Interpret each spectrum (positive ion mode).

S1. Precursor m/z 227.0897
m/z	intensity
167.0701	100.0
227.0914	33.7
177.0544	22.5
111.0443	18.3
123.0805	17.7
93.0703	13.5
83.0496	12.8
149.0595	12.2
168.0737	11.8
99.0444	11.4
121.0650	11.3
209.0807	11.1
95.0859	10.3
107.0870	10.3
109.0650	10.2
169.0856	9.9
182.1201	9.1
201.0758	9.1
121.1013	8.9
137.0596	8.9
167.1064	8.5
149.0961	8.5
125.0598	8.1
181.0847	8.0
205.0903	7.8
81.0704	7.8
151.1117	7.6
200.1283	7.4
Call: Losses from the precursor: H2O to 209.0807, C2H4O2 to 167.0701. Low-mass fragments fit 149.0961 C10H13O+, 125.0598 C7H9O2+, 123.0805 C8H11O+, 121.1013 C9H13+, 121.0650 C8H9O+, 111.0443 C6H7O2+, 109.0650 C7H9O+, 99.0444 C5H7O2+, 95.0859 C7H11+, 83.0496 C5H7O+, 81.0704 C6H9+. Formula: undetermined. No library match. tR 126 s.

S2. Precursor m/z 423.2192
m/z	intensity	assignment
423.2193	100.0	C17H36NaO10+ (precursor)
391.1933	20.6	C16H32NaO9+
139.0389	6.5	C7H7O3+
123.0441	5.8	C7H7O2+
392.1966	5.0
180.1017	2.6
163.0390	2.3	C9H7O3+
165.0549	2.2	C9H9O3+
291.0860	2.2
124.0392	1.8
147.0442	1.6	C9H7O2+
114.0915	1.5
152.1072	1.5
116.0710	1.4
106.0290	1.3
151.0405	1.2
269.0886	1.0
391.1455	0.9
205.0525	0.9
137.0248	0.9
125.0614	0.9
137.0613	0.8
227.1785	0.8
99.0453	0.8
251.0782	0.8
235.0632	0.8
268.0844	0.7
406.1914	0.7
Call: Ion formula probably C17H36NaO10+. Another ion of the same compound would help confirm this. Confidence 0.74. tR 126 s.

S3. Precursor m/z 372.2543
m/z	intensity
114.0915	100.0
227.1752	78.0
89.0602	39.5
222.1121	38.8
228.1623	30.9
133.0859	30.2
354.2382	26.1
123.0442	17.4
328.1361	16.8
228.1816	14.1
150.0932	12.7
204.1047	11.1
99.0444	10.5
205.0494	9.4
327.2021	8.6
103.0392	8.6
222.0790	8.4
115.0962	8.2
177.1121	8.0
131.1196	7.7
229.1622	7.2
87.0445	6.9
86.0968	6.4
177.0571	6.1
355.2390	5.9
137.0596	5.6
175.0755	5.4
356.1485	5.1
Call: Low-mass fragments fit 123.0442 C7H7O2+, 114.0915 C6H12NO+, 103.0392 C4H7O3+, 99.0444 C5H7O2+, 89.0602 C4H9O2+, 87.0445 C4H7O2+, 86.0968 C5H12N+. Formula: undetermined. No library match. tR 126 s.

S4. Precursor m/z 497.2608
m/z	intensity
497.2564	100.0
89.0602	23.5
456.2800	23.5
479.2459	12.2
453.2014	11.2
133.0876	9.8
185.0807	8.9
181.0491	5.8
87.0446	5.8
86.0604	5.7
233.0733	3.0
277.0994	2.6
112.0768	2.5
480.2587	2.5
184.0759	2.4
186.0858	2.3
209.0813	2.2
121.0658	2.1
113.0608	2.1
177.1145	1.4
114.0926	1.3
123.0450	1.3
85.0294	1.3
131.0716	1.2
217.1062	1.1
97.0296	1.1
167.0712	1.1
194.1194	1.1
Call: Low-mass fragments fit 89.0602 C4H9O2+, 87.0446 C4H7O2+, 86.0604 C4H8NO+. Formula: undetermined. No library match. tR 127 s.

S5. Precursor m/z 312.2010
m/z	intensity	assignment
87.0445	100.0	C4H7O2+
89.0602	78.3	C4H9O2+
133.0859	54.7
312.2008	42.8	C13H30NO7+ (precursor)
151.0388	34.4	C8H7O3+
131.0703	32.6	C6H11O3+
175.0964	23.5
103.0757	13.9	C5H11O2+
177.1120	10.4	C8H17O4+
209.1383	9.3	C9H21O5+
207.1224	6.1	C9H19O5+
107.0705	6.0	C4H11O3+
219.1221	5.6	C10H19O5+
211.0752	5.6
295.1754	5.2	C13H27O7+
88.0478	5.0
99.0443	4.0
134.0892	4.0
123.0417	3.9
151.0748	3.8
121.0861	3.8
90.0635	3.7
125.0596	3.6
176.0992	3.5
212.0781	3.4
119.0705	3.4
221.1385	3.2
283.1745	3.2
Call: Likely formula C13H26O7 ([M+NH4]+, ion C13H30NO7+). Confidence 0.78. tR 127 s.
Chance of each structure for C13H26O7 [M+NH4]+: COCCOCCOCCOCCOCCC(=O)OC (0.29); OCCOCCOCCOCCOCCOCC1CO1 (0.04); COCCOCCOCCOCCOCCOCC=O (0.04); something else (0.63)

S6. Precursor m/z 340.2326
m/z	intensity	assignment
340.2322	100.0	C15H34NO7+ (precursor)
89.0601	34.4	C4H9O2+
87.0445	32.7	C4H7O2+
133.0859	25.8
175.0966	9.9	C8H15O4+
103.0393	8.7	C4H7O3+
131.0703	8.7	C6H11O3+
322.2481	7.5
99.0447	6.2	C5H7O2+
114.0916	6.0
177.1122	5.6	C8H17O4+
95.0496	5.0	C6H7O+
225.0553	4.8
109.0663	4.8
103.0759	4.6	C5H11O2+
165.0912	4.5	C10H13O2+
123.0809	4.2	C8H11O+
135.0802	4.1	C9H11O+
111.0809	4.0	C7H11O+
86.0978	3.7
239.1529	3.4
149.0979	3.1
107.0868	3.1
181.0519	3.1
97.0663	3.0
323.1542	3.0
95.0870	3.0
322.1386	2.9
Call: Likely formula C15H30O7 ([M+NH4]+, ion C15H34NO7+). Confidence 0.88. tR 127 s.

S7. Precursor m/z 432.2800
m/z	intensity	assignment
89.0601	100.0	C4H9O2+ (piece *CCOCCO)
133.0859	71.1
415.2530	20.9	C18H39O10+
177.1119	20.6	C8H17O4+ (piece *CCOCCOCCOCCO)
416.2563	5.1
90.0634	5.1
134.0892	5.0
87.0445	4.8	C4H7O2+
221.1381	4.1	C10H21O5+ (piece *CCOCCOCCOCCOCCO)
371.2260	2.3
131.0703	2.3
Call: Likely Nonaethylene glycol, OCCOCCOCCOCCOCCOCCOCCOCCOCCO (C18H38O10, [M+NH4]+). Likely class: Organooxygen compounds. Confidence 0.88. tR 128 s.
Chance of each structure for C18H38O10 [M+NH4]+: Nonaethylene glycol, OCCOCCOCCOCCOCCOCCOCCOCCOCCO (0.88); something else (0.12)

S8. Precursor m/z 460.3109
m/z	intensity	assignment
89.0602	100.0	C4H9O2+
133.0859	91.5
415.2531	44.6	C18H39O10+
177.1120	32.9	C8H17O4+
460.3112	18.0	C20H46NO10+ (precursor)
416.2570	10.9
134.0892	7.3
221.1383	7.0	C10H21O5+
87.0445	6.4	C4H7O2+
90.0634	5.1
371.2272	4.0
327.2009	3.7
265.1409	3.2
283.1747	3.2
178.1155	3.0
131.0703	3.0
239.1484	2.0
Call: [M+NH4]+ of C20H42O10; best candidate, uncertain: PEG-10EO, CCOCCOCCOCCOCCOCCOCCOCCOCCOCCO. Likely class: Organooxygen compounds. Confidence 0.55. tR 129 s.
Chance of each structure for C20H42O10 [M+NH4]+: PEG-10EO, CCOCCOCCOCCOCCOCCOCCOCCOCCOCCO (0.55); something else (0.45)

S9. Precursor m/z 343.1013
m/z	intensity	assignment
181.0494	100.0	C9H9O4+
343.0999	21.0	C15H19O9+ (precursor)
87.0445	16.2	C4H7O2+
89.0602	13.2	C4H9O2+
182.0528	13.1
325.0915	9.1	C15H17O8+
133.0859	8.4
81.0341	7.5	C5H5O+
155.0702	5.4	C8H11O3+
327.2004	5.3
140.0468	5.2
109.0286	4.7	C6H5O2+
199.0601	4.1	C9H11O5+
85.0289	3.8
202.1073	3.3
123.0442	3.0
97.0287	2.9
177.1119	2.4
171.0650	2.4
99.0446	2.3
95.0495	2.1
Call: Tentatively COc1cc(C(=O)OCC2OC(O)C(O)C(O)C2O)cc(OC)c1O or a related isomer (C15H20O10, [M+H-H2O]+). Confidence 0.51. tR 130 s.
Chance of each structure for C15H20O10 [M+H-H2O]+: COc1cc(C(=O)OCC2OC(O)C(O)C(O)C2O)cc(OC)c1O (0.37); Benzoic acid + 1O, 2MeO, O-Hex, COc1cc(C(=O)OC2OC(CO)C(O)C(O)C2O)cc(OC)c1O (0.09); something else (0.54)

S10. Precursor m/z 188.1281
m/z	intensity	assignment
170.1174	100.0	C9H16NO2+
125.0962	35.0	C8H13O+
107.0858	28.2	C8H11+
135.0804	22.9	C9H11O+
97.1016	22.5	C7H13+
142.1226	20.3	C8H16NO+
153.0909	19.4	C9H13O2+
171.1204	13.2
124.1122	11.5	C8H14N+
83.0860	11.1	C6H11+
152.1068	8.4	C9H14NO+
79.0548	6.6	C6H7+
93.0703	4.3	C7H9+
126.0995	3.6
108.0890	3.1
136.0837	3.0
109.1013	2.9
81.0704	2.8
171.1014	2.7
86.0605	2.4
100.1124	2.2
143.1258	2.2
154.0942	2.1
Call: [M+H]+ of C9H17NO3; best candidate, uncertain: 9-amino-9-oxononanoic acid, NC(=O)CCCCCCCC(=O)O. Confidence 0.53. tR 130 s.
Chance of each structure for C9H17NO3 [M+H]+: 9-amino-9-oxononanoic acid, NC(=O)CCCCCCCC(=O)O (0.53); 8-amino-7-oxononanoic acid, CC(N)C(=O)CCCCCC(=O)O (0.07); 8-amino-2-methyl-8-oxooctanoic acid, CC(CCCCCC(N)=O)C(=O)O (0.05); something else (0.35)

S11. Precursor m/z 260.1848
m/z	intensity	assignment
170.1174	100.0	C9H16NO2+
86.0969	83.5
260.1855	70.0	C13H26NO4+ (precursor)
86.0606	66.9
155.0702	52.4
175.0965	26.4	C8H15O4+
114.0915	25.6
244.1542	24.1	C12H22NO4+
83.0860	22.6	C6H11+
125.0962	20.6	C8H13O+
173.0808	19.9	C8H13O4+
111.0807	19.4	C7H11O+
242.1383	18.5
107.0858	17.2	C8H11+
153.0908	16.8
135.0805	15.4	C9H11O+
211.1325	14.4	C12H19O3+
142.1226	13.1
157.0859	12.2	C8H13O3+
139.0752	10.5	C8H11O2+
189.1121	10.3	C9H17O4+
97.1016	10.3	C7H13+
127.0754	9.7	C7H11O2+
111.0443	9.0	C6H7O2+
215.1753	8.9
152.1066	8.0
97.0651	7.6	C6H9O+
109.1016	7.5	C8H13+
Call: Ion formula probably C13H26NO4+. Confidence 0.79. tR 131 s.

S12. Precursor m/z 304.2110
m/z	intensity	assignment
186.1487	100.0	C10H20NO2+
168.1381	73.3	C10H18NO+
304.2113	49.3	C15H30NO5+ (precursor)
232.1540	34.4	C11H22NO4+
214.1435	18.2	C11H20NO3+
187.1520	12.6
139.0388	11.5	C7H7O3+
169.1415	9.2
175.0963	7.5	C8H15O4+
196.1330	7.4
137.0596	6.7	C8H9O2+
258.2060	5.5	C14H28NO3+
83.0860	5.4	C6H11+
216.1017	5.2
233.1574	4.8
130.0862	4.8	C6H12NO2+
114.0915	3.7
111.0806	3.6
157.0859	3.0
147.0439	2.7
215.1470	2.4
84.0813	2.3
Call: Ion formula probably C15H30NO5+. This scan alone may not settle the call. Confidence 0.70. tR 132 s.
Chance of each structure for C15H30NO5 [M]+: C[N+](C)(CCO)CCOC(=O)CCCCCCCC(=O)O (in silico) (0.11); something else (0.89)

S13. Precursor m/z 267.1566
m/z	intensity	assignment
267.1563	100.0	C13H24NaO4+ (precursor)
249.1509	10.4
99.0444	5.7	C5H7O2+
191.1065	5.0
125.0598	4.6	C7H9O2+
109.0650	4.4	C7H9O+
221.1533	4.2
231.1376	4.1
123.0805	3.5	C8H11O+
145.1010	3.3	C11H13+
203.1431	3.2
173.0958	3.1
249.1157	2.8
185.1350	2.7
209.1164	2.6
171.1167	2.5	C13H15+
107.0858	2.2	C8H11+
135.0804	2.2	C9H11O+
114.0916	2.2
233.1207	2.2
149.0961	2.1	C10H13O+
250.1527	2.1
169.0880	2.0
251.1270	2.0
141.0909	2.0	C8H13O2+
95.0495	2.0	C6H7O+
93.0703	2.0	C7H9+
161.1324	1.9	C12H17+
Call: Likely formula C13H24O4 ([M+Na]+, ion C13H24NaO4+). This scan alone may not settle the call. Confidence 0.75. tR 133 s.

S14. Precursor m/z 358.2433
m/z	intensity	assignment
103.0757	100.0	C5H11O2+ (piece *CCOCCOC)
89.0602	81.4	C4H9O2+
133.0859	57.7
341.2165	41.7	C15H33O8+
147.1014	41.3	C7H15O3+ (piece *CCOCCOCCOC)
86.0969	15.4
177.1121	15.0	C8H17O4+
342.2209	9.5
104.0789	6.4
114.0916	6.3
207.0647	6.0
134.0894	5.7
87.0445	5.3	C4H7O2+
228.1333	5.0
207.0288	4.5
148.1049	4.1
107.0495	4.1	C7H7O+
123.0439	3.9
112.0758	3.5
137.0594	3.4
179.0701	3.4
246.1439	3.2
95.0496	3.2
90.0632	3.1
297.1917	2.8
103.0392	2.6
99.0446	2.6
228.1585	2.4
Call: Likely COCCOCCOCCOCCOCCOCCOCCO (C15H32O8, [M+NH4]+). Likely class: Organooxygen compounds. Confidence 0.75. tR 133 s.
Chance of each structure for C15H32O8 [M+NH4]+: COCCOCCOCCOCCOCCOCCOCCO (0.75); something else (0.25)

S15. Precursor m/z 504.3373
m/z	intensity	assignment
89.0602	100.0	C4H9O2+
133.0859	85.5
177.1120	30.7	C8H17O4+
459.2793	27.9	C20H43O11+
504.3371	14.8	C22H50NO11+ (precursor)
460.2830	8.1
87.0445	6.8	C4H7O2+
221.1381	6.0	C10H21O5+
134.0892	5.9
90.0635	5.2
178.1154	3.5
131.0703	3.5
415.2522	2.8
283.1753	2.7
371.2279	2.3
175.0963	2.1
Call: [M+NH4]+ of C22H46O11; best candidate, uncertain: CCOCCOCCOCCOCCOCCOCCOCCOCCOCCOCCO. Confidence 0.64. tR 135 s.
Chance of each structure for C22H46O11 [M+NH4]+: CCOCCOCCOCCOCCOCCOCCOCCOCCOCCOCCO (0.64); OCCOCCOCCOCCOCCCCOCCOCCOCCOCCOCCO (0.03); something else (0.33)

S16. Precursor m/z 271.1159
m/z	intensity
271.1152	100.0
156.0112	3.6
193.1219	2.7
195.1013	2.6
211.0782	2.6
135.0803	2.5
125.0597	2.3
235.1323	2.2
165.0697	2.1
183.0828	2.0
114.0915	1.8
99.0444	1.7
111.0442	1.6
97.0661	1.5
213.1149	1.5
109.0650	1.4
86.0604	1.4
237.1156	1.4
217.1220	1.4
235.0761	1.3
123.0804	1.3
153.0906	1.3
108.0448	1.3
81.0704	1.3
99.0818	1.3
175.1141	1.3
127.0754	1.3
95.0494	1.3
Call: Low-mass fragments fit 127.0754 C7H11O2+, 125.0597 C7H9O2+, 114.0915 C6H12NO+, 111.0442 C6H7O2+, 109.0650 C7H9O+, 108.0448 C6H6NO+, 99.0444 C5H7O2+, 95.0494 C6H7O+, 86.0604 C4H8NO+, 81.0704 C6H9+. Formula: undetermined. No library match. tR 135 s.

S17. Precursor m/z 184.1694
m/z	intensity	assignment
184.1694	100.0	C11H22NO+ (precursor)
121.1013	34.4	C9H13+
125.0597	19.3
139.1116	18.8	C9H15O+
153.0553	16.1
167.1065	12.5
81.0704	12.4	C6H9+
107.0858	11.0	C8H11+
156.1745	10.4	C10H22N+
123.1169	10.1	C9H15+
95.0859	10.1	C7H11+
140.1067	9.3	C8H14NO+
93.0703	8.4	C7H9+
166.1588	8.4	C11H20N+
97.0651	8.4	C6H9O+
84.0155	8.2
125.0961	7.8	C8H13O+
86.0969	7.8	C5H12N+
141.0909	7.4
149.0960	7.2
123.0805	6.5
149.0121	6.5
142.0943	5.6
79.0547	5.6	C6H7+
85.1016	4.6	C6H13+
93.0206	4.5
158.1173	4.3
95.0495	4.2	C6H7O+
Call: Ion formula probably C11H22NO+. Confidence 0.81. tR 136 s.

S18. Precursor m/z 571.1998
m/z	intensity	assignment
181.0493	100.0	C9H9O4+
219.1014	14.9	C13H15O3+
182.0527	10.3
167.0701	7.0	C9H11O3+
199.0598	3.9
319.1169	3.8
220.1046	3.5
239.0911	3.4
205.0857	2.8
343.1016	2.7
181.0879	2.6
325.0915	2.6
155.0702	2.6
193.0857	2.5
207.1014	2.1
Call: Likely formula C26H34O14 ([M+H]+, ion C26H35O14+). Confidence 0.88. tR 137 s.

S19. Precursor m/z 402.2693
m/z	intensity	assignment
103.0757	100.0	C5H11O2+ (piece *CCOCCOC)
89.0602	80.3	C4H9O2+
133.0859	58.0
147.1014	39.1	C7H15O3+ (piece *CCOCCOCCOC)
385.2427	26.4	C17H37O9+
247.0260	21.6
177.1120	18.5	C8H17O4+
331.1126	13.0
316.0891	8.7
167.0703	8.6	C9H11O3+
384.1516	7.9
386.2468	7.8
104.0789	6.1
87.0445	5.6	C4H7O2+
330.1089	5.0
134.0891	4.8
385.0947	4.5
315.0856	4.2
168.0737	4.0
90.0635	3.9
217.0854	3.8
148.1045	3.6
402.2682	3.5	C17H40NO9+ (precursor)
332.1163	3.5
352.1270	3.4
218.0891	3.3
221.1381	3.2
344.1215	2.6
Call: Likely COCCOCCOCCOCCOCCOCCOCCOCCO (C17H36O9, [M+NH4]+). Confidence 0.75. tR 139 s.
Chance of each structure for C17H36O9 [M+NH4]+: COCCOCCOCCOCCOCCOCCOCCOCCO (0.75); something else (0.25)

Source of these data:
Source given for the study: environmental samples
Acquired on: Q Exactive
Material: surface swab
Setting: roommates apartment
Extract: 50% ethanol swab
Project: MS Human Habitat Group 4
MassIVE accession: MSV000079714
